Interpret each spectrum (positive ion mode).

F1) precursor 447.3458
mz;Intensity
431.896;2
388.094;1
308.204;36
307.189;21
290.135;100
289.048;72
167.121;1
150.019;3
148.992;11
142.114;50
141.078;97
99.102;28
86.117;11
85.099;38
Best ion formula, uncertain: C28H47O4+. A better scan would help confirm this. Some main peaks are unassigned, so the spectrum may be mixed. RT 2038 s.

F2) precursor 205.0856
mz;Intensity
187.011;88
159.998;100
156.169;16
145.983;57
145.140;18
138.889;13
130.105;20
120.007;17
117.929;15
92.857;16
Best ion formula, uncertain: C12H13O3+. A better scan would help confirm this. RT 2032 s.

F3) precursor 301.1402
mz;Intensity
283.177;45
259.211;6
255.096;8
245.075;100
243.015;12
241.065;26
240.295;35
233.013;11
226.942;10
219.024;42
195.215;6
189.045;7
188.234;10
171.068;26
Best ion formula, uncertain: C16H22NaO4+. A better scan would help confirm this. RT 2040 s.

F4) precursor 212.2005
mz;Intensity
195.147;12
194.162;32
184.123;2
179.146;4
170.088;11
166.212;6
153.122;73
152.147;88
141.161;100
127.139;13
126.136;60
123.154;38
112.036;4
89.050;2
Best ion formula, uncertain: C13H26NO+. Some main peaks are unassigned, so the spectrum may be mixed. RT 2031 s.

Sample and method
Acquired on: LTQ Velos ETD
This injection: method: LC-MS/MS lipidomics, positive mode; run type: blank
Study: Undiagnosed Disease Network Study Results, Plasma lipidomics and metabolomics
